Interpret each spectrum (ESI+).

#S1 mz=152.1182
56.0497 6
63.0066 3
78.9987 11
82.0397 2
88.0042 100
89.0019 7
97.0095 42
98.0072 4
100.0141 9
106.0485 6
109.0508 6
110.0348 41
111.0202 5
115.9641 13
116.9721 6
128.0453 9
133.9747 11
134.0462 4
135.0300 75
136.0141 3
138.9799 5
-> Tentative composition C8H14N3+. This ion alone may not settle the call. Observed at 1.0 min.

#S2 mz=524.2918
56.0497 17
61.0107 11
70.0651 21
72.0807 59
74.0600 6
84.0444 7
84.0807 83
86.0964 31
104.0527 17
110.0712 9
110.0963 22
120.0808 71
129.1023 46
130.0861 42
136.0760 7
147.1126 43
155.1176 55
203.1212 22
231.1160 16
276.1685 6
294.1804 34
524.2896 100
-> By mass alone: 147.1126 C6H15N2O2+, 136.0760 C8H10NO+, 129.1023 C6H13N2O+, 120.0808 C8H10N+, 110.0963 C7H12N+, 110.0712 C5H8N3+, 86.0964 C5H12N+, 84.0807 C5H10N+, 84.0444 C4H6NO+, 74.0600 C3H8NO+, 72.0807 C4H10N+, 70.0651 C4H8N+, 56.0497 C3H6N+. Commonly read as 120.0808 (phenylalanine immonium), 86.0964 (leucine or isoleucine immonium), 84.0807 (lysine or pipecolate immonium), though other structures fit. No formula scored well. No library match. Observed at 3.6 min.

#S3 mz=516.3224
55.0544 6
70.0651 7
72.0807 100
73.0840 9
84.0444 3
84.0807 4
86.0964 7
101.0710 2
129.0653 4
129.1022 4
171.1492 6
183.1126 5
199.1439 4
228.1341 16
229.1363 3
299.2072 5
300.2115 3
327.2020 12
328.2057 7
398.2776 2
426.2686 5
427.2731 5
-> C23H43N6O7+; most likely C23H42N6O7 as [M+H]+. No structure assigned. Likely class: Carboxylic acids and derivatives. What was isolated is the M+1 isotope of that ion. (p = 0.76). Observed at 3.8 min.

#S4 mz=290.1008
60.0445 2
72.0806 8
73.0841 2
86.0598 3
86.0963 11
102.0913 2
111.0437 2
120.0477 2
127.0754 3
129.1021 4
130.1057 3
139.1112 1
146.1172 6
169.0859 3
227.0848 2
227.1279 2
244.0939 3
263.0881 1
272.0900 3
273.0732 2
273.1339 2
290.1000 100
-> Mass differences fit NH3 to 273.0732, H2O to 272.0900. By mass alone: 129.1021 C6H13N2O+, 127.0754 C7H11O2+, 102.0913 C5H12NO+, 86.0963 C5H12N+, 86.0598 C4H8NO+, 72.0806 C4H10N+, 60.0445 C2H6NO+. Commonly read as 86.0963 (leucine or isoleucine immonium), though other structures fit. Tentative formulas, best first: C13H17NNaO5+ (score 0.10, explains 70%). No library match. Observed at 3.8 min.

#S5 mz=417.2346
55.0544 7 C4H7+
70.0652 10 C4H8N+
72.0807 100 C4H10N+
76.0214 6
84.0807 5 C5H10N+
86.0963 45 C5H12N+
110.0711 7 C5H8N3+
126.0220 7
132.1020 8 C6H14NO2+
141.0656 4 C6H9N2O2+
143.1179 33 C7H15N2O+
148.0395 5 C8H6NO2+
159.0763 4
171.1123 11 C8H15N2O2+
187.0713 4 C7H11N2O4+
187.1072 4
201.1229 7 C9H17N2O3+
229.1183 4 C10H17N2O4+
231.1699 5 C11H23N2O3+
247.1290 21 C10H19N2O5+
286.1386 11 C12H20N3O5+
417.2323 4 C18H33N4O7+ precursor
-> C18H33N4O7+; most likely C18H32N4O7 as [M+H]+. No structure assigned. This scan alone may not settle the call. (p = 0.93). Observed at 3.9 min.

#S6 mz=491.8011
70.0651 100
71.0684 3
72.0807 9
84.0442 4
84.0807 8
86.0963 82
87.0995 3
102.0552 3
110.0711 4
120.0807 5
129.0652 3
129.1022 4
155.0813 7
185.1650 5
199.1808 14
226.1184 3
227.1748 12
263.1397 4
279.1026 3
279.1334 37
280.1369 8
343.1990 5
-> By mass alone: 86.0963 C5H12N+, 84.0807 C5H10N+, 72.0807 C4H10N+, 70.0651 C4H8N+. Commonly read as 86.0963 (leucine or isoleucine immonium), 70.0651 (proline immonium), though other structures fit. No formula scored well. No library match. Observed at 3.9 min.

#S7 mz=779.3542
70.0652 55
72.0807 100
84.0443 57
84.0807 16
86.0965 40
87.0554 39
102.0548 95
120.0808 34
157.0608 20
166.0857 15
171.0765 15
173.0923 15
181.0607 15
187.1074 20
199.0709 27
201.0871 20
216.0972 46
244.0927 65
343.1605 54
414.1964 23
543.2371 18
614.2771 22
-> By mass alone: 171.0765 C7H11N2O3+, 157.0608 C6H9N2O3+, 120.0808 C8H10N+, 102.0548 C4H8NO2+, 87.0554 C3H7N2O+, 86.0965 C5H12N+, 84.0807 C5H10N+, 84.0443 C4H6NO+, 72.0807 C4H10N+, 70.0652 C4H8N+. Commonly read as 120.0808 (phenylalanine immonium), 86.0965 (leucine or isoleucine immonium), 84.0807 (lysine or pipecolate immonium), though other structures fit. No formula scored well. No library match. Observed at 4.0 min.

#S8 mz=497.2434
56.0497 50 C3H6N+
61.0107 23 C2H5S+
70.0651 11 C4H8N+
72.0807 6 C4H10N+
84.0807 7 C5H10N+
86.0963 81 C5H12N+
95.0194 3
104.0528 100 C4H10NS+
110.0711 4 C5H8N3+
119.0492 3
120.0807 9 C8H10N+
136.0752 12 C8H10NO+
157.1335 35 C8H17N2O+
165.0548 5 C9H9O3+
169.1339 7 C9H17N2O+
182.0811 10 C9H12NO3+
185.1283 32 C9H17N2O2+
271.1468 11
297.1270 3
313.1216 42 C14H21N2O4S+
316.1671 7
322.6877 3
-> C23H37N4O6S+; most likely C23H36N4O6S as [M+H]+. No structure assigned. Likely class: Polypeptides. (p = 0.79). Observed at 4.1 min.

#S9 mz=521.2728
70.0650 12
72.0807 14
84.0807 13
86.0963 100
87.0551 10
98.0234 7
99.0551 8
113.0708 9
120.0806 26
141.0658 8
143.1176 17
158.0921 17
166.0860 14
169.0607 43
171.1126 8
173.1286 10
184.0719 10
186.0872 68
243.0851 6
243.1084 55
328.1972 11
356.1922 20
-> By mass alone: 173.1286 C8H17N2O2+, 169.0607 C7H9N2O3+, 158.0921 C6H12N3O2+, 141.0658 C6H9N2O2+, 120.0806 C8H10N+, 113.0708 C5H9N2O+, 99.0551 C4H7N2O+, 98.0234 C4H4NO2+, 87.0551 C3H7N2O+, 86.0963 C5H12N+, 84.0807 C5H10N+, 72.0807 C4H10N+, 70.0650 C4H8N+. Commonly read as 120.0806 (phenylalanine immonium), though other structures fit. No formula scored well. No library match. Observed at 4.3 min.

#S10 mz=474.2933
69.0698 5 C5H9+
70.0652 10 C4H8N+
71.0490 2
72.0807 21 C4H10N+
74.0600 7 C3H8NO+
84.0809 2
85.0284 3
86.0964 100 C5H12N+
131.0491 5 C9H7O+
131.0817 5 C5H11N2O2+
132.1020 15 C6H14NO2+
143.1180 4 C7H15N2O+
159.0762 5 C6H11N2O3+
185.1288 3
203.1389 12 C9H19N2O3+
227.1394 2
243.1338 3
244.1650 2
247.1090 2
272.1599 14 C12H22N3O4+
343.1993 9
456.2042 4
-> Tentative composition C21H40N5O7+. This ion alone may not settle the call. (p = 0.67). Observed at 4.4 min.

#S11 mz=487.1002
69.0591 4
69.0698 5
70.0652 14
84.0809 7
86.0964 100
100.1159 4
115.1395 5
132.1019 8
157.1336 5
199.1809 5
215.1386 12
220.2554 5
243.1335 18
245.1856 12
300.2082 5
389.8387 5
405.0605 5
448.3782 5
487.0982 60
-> By mass alone: 157.1336 C8H17N2O+, 132.1019 C6H14NO2+, 86.0964 C5H12N+, 84.0809 C5H10N+, 70.0652 C4H8N+, 69.0698 C5H9+. Commonly read as 86.0964 (leucine or isoleucine immonium), though other structures fit. Tentative formulas, best first: C14H25N4O11P2+ (score 0.25, explains 72%). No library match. Observed at 4.5 min.

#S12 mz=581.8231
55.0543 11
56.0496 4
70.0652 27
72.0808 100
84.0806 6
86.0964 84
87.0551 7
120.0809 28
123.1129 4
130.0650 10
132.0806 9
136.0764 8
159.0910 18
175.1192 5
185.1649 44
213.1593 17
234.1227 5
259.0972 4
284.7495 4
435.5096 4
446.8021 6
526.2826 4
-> By mass alone: 159.0910 C10H11N2+, 136.0764 C8H10NO+, 132.0806 C9H10N+, 130.0650 C9H8N+, 120.0809 C8H10N+, 87.0551 C3H7N2O+, 86.0964 C5H12N+, 84.0806 C5H10N+, 72.0808 C4H10N+, 70.0652 C4H8N+, 55.0543 C4H7+. Commonly read as 159.0910 (tryptophan immonium), 120.0809 (phenylalanine immonium), 86.0964 (leucine or isoleucine immonium), though other structures fit. No formula scored well. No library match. Observed at 4.6 min.

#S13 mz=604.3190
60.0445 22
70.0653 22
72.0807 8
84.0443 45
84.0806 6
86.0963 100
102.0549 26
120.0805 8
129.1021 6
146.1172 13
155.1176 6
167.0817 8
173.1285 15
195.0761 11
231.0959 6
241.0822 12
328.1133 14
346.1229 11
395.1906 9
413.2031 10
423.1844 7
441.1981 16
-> By mass alone: 173.1285 C8H17N2O2+, 120.0805 C8H10N+, 102.0549 C4H8NO2+, 86.0963 C5H12N+, 84.0806 C5H10N+, 84.0443 C4H6NO+, 72.0807 C4H10N+, 70.0653 C4H8N+, 60.0445 C2H6NO+. Commonly read as 86.0963 (leucine or isoleucine immonium), 84.0443 (glutamate or glutamine fragment), 70.0653 (proline immonium), though other structures fit. No formula scored well. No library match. Observed at 4.6 min.

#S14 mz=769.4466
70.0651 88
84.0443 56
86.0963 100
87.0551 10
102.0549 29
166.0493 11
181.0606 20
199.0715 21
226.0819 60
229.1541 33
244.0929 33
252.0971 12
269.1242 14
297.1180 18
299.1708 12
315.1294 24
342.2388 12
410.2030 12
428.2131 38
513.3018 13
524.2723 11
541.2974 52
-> By mass alone: 102.0549 C4H8NO2+, 87.0551 C3H7N2O+, 86.0963 C5H12N+, 84.0443 C4H6NO+, 70.0651 C4H8N+. Commonly read as 86.0963 (leucine or isoleucine immonium), 84.0443 (glutamate or glutamine fragment), 70.0651 (proline immonium), though other structures fit. No formula scored well. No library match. Observed at 4.8 min.

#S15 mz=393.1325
65.0386 5 C5H5+
67.0543 7 C5H7+
79.0541 9 C6H7+
93.0699 5 C7H9+
95.0489 6 C6H7O+
95.0853 6 C7H11+
97.0649 6 C6H9O+
107.0491 37 C7H7O+
109.0647 5 C7H9O+
111.0439 7 C6H7O2+
119.0489 8 C8H7O+
119.0854 4 C9H11+
121.0282 9 C7H5O2+
147.0437 25 C9H7O2+
149.0233 19 C8H5O3+
167.0339 54 C8H7O4+
179.0337 100 C9H7O4+
197.0443 28 C9H9O5+
273.0748 5 C15H13O5+
287.0909 76 C16H15O5+
299.0911 46 C17H15O5+ (loss of C6H6O)
393.1332 26 C23H21O6+ precursor
-> [M+H]+ of C23H20O6; a weak lead is methylphelligrin A, COc1cc2c(c(O)c1Cc1ccccc1O)C(=O)CC(c1ccc(O)cc1)O2 or something close to it. Likely class: Diarylheptanoids. (p = 0.51). Observed at 5.0 min.
Structure candidates for C23H20O6 [M+H]+, most likely first: COc1cc(O)c(Cc2ccccc2O)c(O)c1C(=O)C=Cc1ccc(O)cc1 (0.17); methylphelligrin A, COc1cc2c(c(O)c1Cc1ccccc1O)C(=O)CC(c1ccc(O)cc1)O2 (0.14); Methylphelligrin B, COc1cc(O)c2c(c1Cc1ccccc1O)OC(c1ccc(O)cc1)CC2=O (0.11); COc1cc(O)c(Cc2ccccc2O)c2c1C(=O)CC(c1ccc(O)cc1)O2 (in silico) (0.10); none of these (0.48)

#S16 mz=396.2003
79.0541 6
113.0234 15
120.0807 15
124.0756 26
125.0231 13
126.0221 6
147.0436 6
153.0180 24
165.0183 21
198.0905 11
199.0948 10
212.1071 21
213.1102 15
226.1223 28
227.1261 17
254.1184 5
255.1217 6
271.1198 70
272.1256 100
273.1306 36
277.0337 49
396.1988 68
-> By mass alone: 124.0756 C7H10NO+, 120.0807 C8H10N+, 113.0234 C5H5O3+, 79.0541 C6H7+. Commonly read as 120.0807 (phenylalanine immonium), though other structures fit. No formula scored well. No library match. Observed at 5.0 min.

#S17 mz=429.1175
86.0965 7
91.0542 5 C7H7+
93.0699 6 C7H9+
97.0282 33 C5H5O2+
107.0490 100 C7H7O+
109.0648 5 C7H9O+
109.1012 6 C8H13+
123.0796 5 C8H11O+
125.0233 92 C6H5O3+
125.0591 5 C7H9O2+
141.0541 10 C7H9O3+
147.0439 6 C9H7O2+
167.0341 12 C8H7O4+
179.0340 9 C9H7O4+
181.0490 14 C9H9O4+
193.0492 6 C10H9O4+
258.0871 5
265.0700 6 C13H13O6+
287.0906 12 C16H15O5+
305.0649 19 C15H13O7+
411.1058 37 C22H19O8+ (loss of H2O)
429.1197 30 C22H21O9+ precursor
-> Tentative composition C22H21O9+. (p = 0.75). Observed at 5.1 min.

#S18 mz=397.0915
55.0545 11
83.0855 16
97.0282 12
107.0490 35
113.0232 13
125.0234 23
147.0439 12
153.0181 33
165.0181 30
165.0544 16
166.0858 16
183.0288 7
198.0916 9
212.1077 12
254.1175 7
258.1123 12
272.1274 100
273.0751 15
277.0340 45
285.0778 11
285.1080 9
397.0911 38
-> By mass alone: 125.0234 C6H5O3+, 113.0232 C5H5O3+, 83.0855 C6H11+, 55.0545 C4H7+. No formula scored well. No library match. Observed at 5.3 min.

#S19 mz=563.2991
76.0392 33 C2H6NO2+
81.0697 12 C6H9+
95.0854 11 C7H11+
105.0334 18 C7H5O+
105.0697 11 C8H9+
107.0856 13 C8H11+
119.0854 12 C9H11+
133.1011 12 C10H13+
158.0812 13 C7H12NO3+
159.1168 12 C12H15+
171.1169 13 C13H15+
199.1481 18 C15H19+
209.1324 28
211.1482 12 C16H19+
213.1634 20 C16H21+
227.1430 12 C16H19O+
319.2420 22
337.2525 43
412.2836 100 C23H40O6+•
430.2938 93
448.3055 67
466.3137 16
-> [M+NH4]+ of C26H43NO9S; a weak lead is CC(CCC(=O)NCC(=O)O)C1CCC2C3C(O)CC4CC(OS(=O)(=O)O)CCC4(C)C3CC(O)C12C or something close to it. Likely class: Steroids and steroid derivatives. (p = 0.52). Observed at 5.3 min.
Structure candidates for C26H43NO9S [M+NH4]+, most likely first: CC(CCC(=O)NCC(=O)O)C1CCC2C3C(O)CC4CC(OS(=O)(=O)O)CCC4(C)C3CC(O)C12C (0.27); CC(CCC(=O)NCC(=O)O)C1CCC2C3C(OS(=O)(=O)O)CC4CC(O)CCC4(C)C3CC(O)C12C (0.08); none of these (0.65)

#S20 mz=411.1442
69.0335 3
79.0542 3
106.0653 6
107.0491 100 C7H7O+
119.0491 3
121.0286 10 C7H5O2+
148.0755 15
153.0547 4 C8H9O3+
166.0862 46
179.0338 26 C9H7O4+
193.0495 36 C10H9O4+
226.0862 3
244.1203 4
245.1276 3
268.0960 3
273.1593 8
286.1068 7
287.1397 4
291.1701 10
299.0908 30 C17H15O5+
317.1017 5 C17H17O6+ (loss of C6H6O)
393.1812 4
-> Tentative composition C23H23O7+. (p = 0.70). Observed at 5.5 min.

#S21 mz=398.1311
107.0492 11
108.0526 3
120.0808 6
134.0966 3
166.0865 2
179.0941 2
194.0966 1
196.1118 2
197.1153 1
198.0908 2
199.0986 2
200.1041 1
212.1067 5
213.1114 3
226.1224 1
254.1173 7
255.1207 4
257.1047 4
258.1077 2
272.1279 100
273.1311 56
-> By mass alone: 120.0808 C8H10N+, 107.0492 C7H7O+. No formula scored well. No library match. Observed at 5.6 min.

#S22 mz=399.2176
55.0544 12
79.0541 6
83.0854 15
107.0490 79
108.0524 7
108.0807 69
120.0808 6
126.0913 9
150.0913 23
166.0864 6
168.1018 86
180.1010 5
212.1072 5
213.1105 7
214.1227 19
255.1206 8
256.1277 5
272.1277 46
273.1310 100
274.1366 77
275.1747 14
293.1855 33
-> By mass alone: 150.0913 C9H12NO+, 126.0913 C7H12NO+, 120.0808 C8H10N+, 108.0807 C7H10N+, 107.0490 C7H7O+, 83.0854 C6H11+, 79.0541 C6H7+, 55.0544 C4H7+. No formula scored well. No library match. Observed at 5.7 min.

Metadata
Organism or sample type: Mus musculus
Instrument: Q Exactive
Study: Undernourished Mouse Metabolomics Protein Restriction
